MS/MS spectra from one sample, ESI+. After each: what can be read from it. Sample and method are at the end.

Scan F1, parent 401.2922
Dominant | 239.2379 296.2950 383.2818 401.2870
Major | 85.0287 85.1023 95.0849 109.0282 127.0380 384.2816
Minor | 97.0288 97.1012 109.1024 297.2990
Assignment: Losses from the precursor: H2O to 383.2818. Candidate ion formulas, none certain: C23H37N4O2+ 0.81. The first would be C23H36N4O2 as [M+H]+. If C23H37N4O2+: main product ions: 383.2818 C23H35N4O+, 239.2379 C16H31O+, 109.1024 C8H13+, 109.0282 C6H5O2+, 97.1012 C7H13+, 97.0288 C5H5O2+, 95.0849 C7H11+, 85.1023 C6H13+, 85.0287 C4H5O2+. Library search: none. Elutes at 11.0 min.

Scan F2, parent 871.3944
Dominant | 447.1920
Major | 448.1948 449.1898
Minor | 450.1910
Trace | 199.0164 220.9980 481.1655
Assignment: Tentative composition C46H66Cl2NaO10+. Estimated probability 0.79. Elutes at 10.7 min.

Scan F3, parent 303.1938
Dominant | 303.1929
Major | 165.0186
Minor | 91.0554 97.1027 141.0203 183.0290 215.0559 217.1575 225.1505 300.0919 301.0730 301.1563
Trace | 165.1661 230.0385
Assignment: Composition C17H28NaO3+; not identified further. Another ion of the same compound would help confirm this. Elutes at 11.2 min.

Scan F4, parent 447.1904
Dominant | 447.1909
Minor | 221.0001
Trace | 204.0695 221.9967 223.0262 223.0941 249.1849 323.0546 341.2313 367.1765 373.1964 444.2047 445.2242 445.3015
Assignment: Tentative composition C23H33ClNaO5+. This scan alone may not settle the call. Elutes at 10.8 min.

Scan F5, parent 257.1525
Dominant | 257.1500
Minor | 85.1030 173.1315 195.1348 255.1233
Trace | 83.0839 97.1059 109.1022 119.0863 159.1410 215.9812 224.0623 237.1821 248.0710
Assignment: Tentative composition C15H22NaO2+. Elutes at 11.9 min.

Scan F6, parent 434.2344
Dominant | 216.0656 [C12H10NO3+] 230.0449 [C12H8NO4+] 248.0554 416.2223 [C27H30NO3+ (loss of H2O)] 434.2327 [C27H32NO4+ precursor]
Major | 173.1326 [C13H17+] 231.0508 417.2263
Minor | 187.1489 [C14H19+] 189.1639 [C14H21+] 217.0681 230.0798 249.0589 258.0776 [C14H12NO4+]
Assignment: Ion C27H32NO4+, likely [M+H]+ of C27H31NO4; structure open. Estimated probability 0.88. Elutes at 12.1 min.
Chance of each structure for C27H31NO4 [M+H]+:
Ilicicolin H, CC=CC1C(C(=O)c2c(O)ncc(-c3ccc(O)cc3)c2O)C=C(C)C2CCC(C)CC21 (50%)
CC1CCC2C(C=CC(C)C2(C)C=CC(=O)c2c(O)c(-c3ccc(O)cc3)c[nH]c2=O)C1 (8%)
none of these (42%)

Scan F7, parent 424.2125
Dominant | 368.1493 [C21H22NO5+ (loss of C4H8)]
Major | 369.1518
Minor | 424.2114 [C25H30NO5+ precursor]
Trace | 165.0177 199.0195 282.0781 287.1252 297.0961 301.0706 352.1548 366.1321 370.1563 421.2296
Assignment: Ion C25H30NO5+, likely [M+H]+ of C25H29NO5; structure open. Estimated probability 0.75. Elutes at 11.9 min.

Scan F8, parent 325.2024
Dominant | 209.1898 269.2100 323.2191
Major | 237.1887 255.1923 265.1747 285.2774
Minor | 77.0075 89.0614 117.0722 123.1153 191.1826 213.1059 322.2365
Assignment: Tentative composition C18H29O5+. Much of the strong signal is not assigned to this ion. Elutes at 10.9 min.

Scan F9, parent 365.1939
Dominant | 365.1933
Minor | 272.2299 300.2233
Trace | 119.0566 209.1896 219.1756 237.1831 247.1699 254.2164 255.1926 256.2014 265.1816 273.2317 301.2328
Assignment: Tentative composition C18H30NaO6+. Another ion of the same compound would help confirm this. Elutes at 10.9 min.

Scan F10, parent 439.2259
Dominant | 199.0167 [C9H8ClO3+ (*Cc1c(O)c(Cl)c(C)c(C=O)c1O)]
Major | 201.0134 407.1985 [C23H32ClO4+ (loss of CH4O)]
Minor | 135.1163 [C10H15+] 153.1280 [C10H17O+] 177.1638 [C13H21+] 200.0196 267.0788 [C14H16ClO3+ (*CCC(C)=CCc1c(O)c(Cl)c(C)c(C=O)c1O)] 321.1256 [C18H22ClO3+ (*CC(C)=CCCC(C)=CCc1c(O)c(Cl)c(C)c(C=O)c1O)] 389.1884 [C23H30ClO3+ (loss of CH6O2)] 408.2033 409.1950
Trace | 109.1008 [C8H13+] 323.1241
Assignment: Likely COC(C)(C)C(O)CCC(C)=CCCC(C)=CCc1c(O)c(Cl)c(C)c(C=O)c1O (C24H35ClO5, [M+H]+). Likely class: Prenol lipids. Estimated probability 0.78. Elutes at 12.2 min.
Chance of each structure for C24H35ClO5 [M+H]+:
COC(C)(C)C(O)CCC(C)=CCCC(C)=CCc1c(O)c(Cl)c(C)c(C=O)c1O (78%)
none of these (22%)

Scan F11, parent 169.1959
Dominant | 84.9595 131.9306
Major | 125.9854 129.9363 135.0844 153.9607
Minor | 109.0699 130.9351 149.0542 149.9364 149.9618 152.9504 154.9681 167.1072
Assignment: Tentative composition C12H25+. Much of the strong signal is not assigned to this ion. Elutes at 12.1 min.

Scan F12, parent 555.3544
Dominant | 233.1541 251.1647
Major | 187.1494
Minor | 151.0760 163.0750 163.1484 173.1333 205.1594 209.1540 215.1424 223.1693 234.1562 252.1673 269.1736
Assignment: By mass alone: 173.1333 C13H17+, 163.1484 C12H19+. Formula: undetermined. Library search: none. Elutes at 12.2 min.

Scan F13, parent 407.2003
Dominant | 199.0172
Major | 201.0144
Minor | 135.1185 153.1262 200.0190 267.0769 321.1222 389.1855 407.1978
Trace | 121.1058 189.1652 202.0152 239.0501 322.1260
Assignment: Tentatively Ilicicolin C, CC(=CCc1c(O)c(Cl)c(C)c(C=O)c1O)CCC1(C)C(C)CCC(=O)C1C or a related isomer (C23H31ClO4, [M+H]+). This scan alone may not settle the call. Estimated probability 0.51. Elutes at 12.2 min.
Chance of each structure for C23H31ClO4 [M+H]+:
Ilicicolin C, CC(=CCc1c(O)c(Cl)c(C)c(C=O)c1O)CCC1(C)C(C)CCC(=O)C1C (22%)
C=C1CCC(O)C(C)(C)C1CCC(C)=CCc1c(O)c(Cl)c(C)c(C=O)c1O (11%)
LL-Z1272alpha epoxide, CC(=CCc1c(O)c(Cl)c(C)c(C=O)c1O)CCC=C(C)CCC1OC1(C)C (4%)
none of these (63%)

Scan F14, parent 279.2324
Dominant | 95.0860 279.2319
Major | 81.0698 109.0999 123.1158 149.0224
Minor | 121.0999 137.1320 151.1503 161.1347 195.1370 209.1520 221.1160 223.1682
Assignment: Composition C18H31O2+; not identified further. This scan alone may not settle the call. Elutes at 10.7 min.

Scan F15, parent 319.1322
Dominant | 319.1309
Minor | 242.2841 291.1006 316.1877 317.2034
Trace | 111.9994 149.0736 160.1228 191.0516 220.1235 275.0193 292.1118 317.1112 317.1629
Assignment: Composition C19H20NaO3+; not identified further. Another ion of the same compound would help confirm this. Elutes at 11.8 min.

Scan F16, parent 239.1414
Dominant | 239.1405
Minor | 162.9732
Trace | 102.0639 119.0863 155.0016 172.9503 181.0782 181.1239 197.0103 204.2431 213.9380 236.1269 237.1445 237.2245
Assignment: By mass alone: 119.0863 C9H11+. Formula: undetermined. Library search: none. Elutes at 10.9 min.

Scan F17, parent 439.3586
Dominant | 205.1228 [C13H17O2+]
Major | 203.1795 [C15H23+] 383.1471
Minor | 95.0857 [C7H11+] 189.1645 [C14H21+] 191.1802 [C14H23+] 203.1062 [C13H15O2+] 206.1253 249.1845 [C16H25O2+] 315.0490 384.1497 439.3574 [C30H47O2+ precursor]
Trace | 204.1848 205.1943 [C15H25+]
Assignment: Tentatively Oleanolic acid, CC1(C)CCC2(C(=O)O)CCC3(C)C(=CCC4C5(C)CCC(O)C(C)(C)C5CCC43C)C2C1 or a related isomer (C30H48O3, [M+H-H2O]+). Estimated probability 0.59. Elutes at 11.4 min.
Chance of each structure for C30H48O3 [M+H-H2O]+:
Ursolic acid, CC1CCC2(C(=O)O)CCC3(C)C(=CCC4C5(C)CCC(O)C(C)(C)C5CCC43C)C2C1C (11%)
Oleanolic acid, CC1(C)CCC2(C(=O)O)CCC3(C)C(=CCC4C5(C)CCC(O)C(C)(C)C5CCC43C)C2C1 (6%)
Katonic acid, CC1(C(=O)O)CCC2(C)CCC3(C)C(=CCC4C5(C)CCC(O)C(C)(C)C5CCC43C)C2C1 (6%)
Oleanolic Acid (Caryophyllin), CC1(C)CC(C(=O)O)C2CCC3(C)C(=CCC4C5(C)CCC(O)C(C)(C)C5CCC43C)C2C1 (5%)
Maprounic acid b805169k075, CC1CCC2(C)CCC3(C)C(=CCC4C5(C)CCC(O)C(C)(C)C5CCC43C)C2C1C(=O)O (4%)
none of these (68%)

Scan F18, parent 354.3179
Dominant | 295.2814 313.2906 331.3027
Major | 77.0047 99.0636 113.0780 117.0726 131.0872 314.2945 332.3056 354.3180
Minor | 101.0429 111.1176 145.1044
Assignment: By mass alone: 111.1176 C8H15+. Formula: undetermined. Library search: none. Elutes at 12.3 min.

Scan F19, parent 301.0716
Dominant | 165.0191 [C8H5O4+]
Major | 301.0719 [C16H13O6+ precursor]
Minor | 166.0208 183.0294 [C8H7O5+] 257.2466 299.1598
Trace | 91.0521 123.0107 133.1026 149.1321 179.0349 191.0339 [C10H7O4+] 283.0915 299.1010
Assignment: Tentative composition C16H13O6+. This scan alone may not settle the call. Estimated probability 0.78. Elutes at 11.1 min.

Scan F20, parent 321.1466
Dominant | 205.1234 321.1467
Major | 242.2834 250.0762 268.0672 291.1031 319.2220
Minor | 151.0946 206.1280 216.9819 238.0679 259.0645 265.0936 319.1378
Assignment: Composition C19H22NaO3+; not identified further. Another ion of the same compound would help confirm this. Much of the strong signal is not assigned to this ion. Elutes at 11.6 min.

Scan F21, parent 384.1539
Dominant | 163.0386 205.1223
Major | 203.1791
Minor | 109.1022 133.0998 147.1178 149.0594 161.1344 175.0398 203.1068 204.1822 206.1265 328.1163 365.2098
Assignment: By mass alone: 147.1178 C11H15+, 109.1022 C8H13+. Formula: undetermined. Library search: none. Elutes at 11.6 min.

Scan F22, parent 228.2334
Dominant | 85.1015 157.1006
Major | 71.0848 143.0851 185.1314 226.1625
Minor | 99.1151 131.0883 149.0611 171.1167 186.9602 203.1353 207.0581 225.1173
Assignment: Tentative composition C14H30NO+. Much of the strong signal is not assigned to this ion. Elutes at 12.1 min.

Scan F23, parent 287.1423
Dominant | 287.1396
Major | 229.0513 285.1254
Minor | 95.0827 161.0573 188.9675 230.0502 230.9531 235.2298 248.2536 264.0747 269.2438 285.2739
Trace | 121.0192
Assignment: Composition C19H20NaO+; not identified further. Another ion of the same compound would help confirm this. Elutes at 11.3 min.

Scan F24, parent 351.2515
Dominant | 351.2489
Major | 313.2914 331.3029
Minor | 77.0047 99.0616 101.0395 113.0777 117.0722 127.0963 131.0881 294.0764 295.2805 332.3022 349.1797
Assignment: By mass alone: 101.0395 C8H5+. Formula: undetermined. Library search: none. Elutes at 12.0 min.

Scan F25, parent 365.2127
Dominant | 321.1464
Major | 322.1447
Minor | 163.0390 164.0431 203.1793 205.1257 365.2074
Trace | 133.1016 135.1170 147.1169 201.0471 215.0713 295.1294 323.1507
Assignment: Tentative composition C24H29O3+. Elutes at 11.6 min.

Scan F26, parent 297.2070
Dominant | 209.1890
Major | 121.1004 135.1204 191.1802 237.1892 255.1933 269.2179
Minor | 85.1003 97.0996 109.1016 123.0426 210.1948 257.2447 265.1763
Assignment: Composition C17H29O4+; not identified further. Elutes at 10.9 min.

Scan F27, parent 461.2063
Dominant | 461.2058 [C24H35ClNaO5+ precursor]
Minor | 220.9979 [C9H7ClNaO3+]
Trace | 136.0391 201.0191 222.9941 263.1974 [C15H28NaO2+] 264.2042
Assignment: [M+Na]+ of C24H35ClO5; best candidate, uncertain: COC(C)(C)C(O)CCC(C)=CCCC(C)=CCc1c(O)c(Cl)c(C)c(C=O)c1O. Likely class: Prenol lipids. Estimated probability 0.61. Elutes at 12.2 min.
Chance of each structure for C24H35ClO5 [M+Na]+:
COC(C)(C)C(O)CCC(C)=CCCC(C)=CCc1c(O)c(Cl)c(C)c(C=O)c1O (61%)
CC(=CCc1c(O)c(Cl)c(C)c(C=O)c1O)CCC=C(C)CCCC(O)C(C)(C)O (in silico) (3%)
none of these (36%)

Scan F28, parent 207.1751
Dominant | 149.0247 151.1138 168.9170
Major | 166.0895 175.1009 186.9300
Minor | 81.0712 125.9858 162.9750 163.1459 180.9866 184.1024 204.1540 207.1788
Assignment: Tentative composition C14H23O+. Much of the strong signal is not assigned to this ion. Elutes at 11.5 min.

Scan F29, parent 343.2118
Dominant | 209.1904 [C14H25O+] 255.1954 [C15H27O3+ (loss of C3H4O3)] 269.2112 [C16H29O3+ (loss of C2H2O3)]
Major | 237.1855 [C15H25O2+] 272.2290
Minor | 97.1015 [C7H13+] 191.1794 [C14H23+] 210.1929 219.1759 [C15H23O+] 247.1702 [C16H23O2+ (loss of C2H8O4)] 256.1966 265.1798 [C16H25O3+ (loss of C2H6O3)] 270.2139 297.2076 [C17H29O4+ (loss of CH2O2)]
Assignment: Tentatively 2-(1-carboxydodecyl)-5-oxooxolane-2-carboxylic acid, CCCCCCCCCCCC(C(=O)O)C1(C(=O)O)CCC(=O)O1 or a related isomer (C18H30O6, [M+H]+). Estimated probability 0.51. Elutes at 10.9 min.
Chance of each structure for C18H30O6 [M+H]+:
2-(2-methoxycarbonyl-5-oxooxolan-2-yl)dodecanoic acid, CCCCCCCCCCC(C(=O)O)C1(C(=O)OC)CCC(=O)O1 (14%)
CCCCCCCCCCC(C(=O)OC)C1(C(=O)O)CCC(=O)O1 (in silico) (7%)
2-(1-carboxydodecyl)-5-oxooxolane-2-carboxylic acid, CCCCCCCCCCCC(C(=O)O)C1(C(=O)O)CCC(=O)O1 (6%)
none of these (73%)

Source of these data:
MS platform: Maxis II HD Bruker q-TOF
Sample: method: filtering window 7 Da; material: NIH natural products library plate 15
Data set: Filtering window from 0.5 to 10 Da - NIH natural products plate 15
Accession: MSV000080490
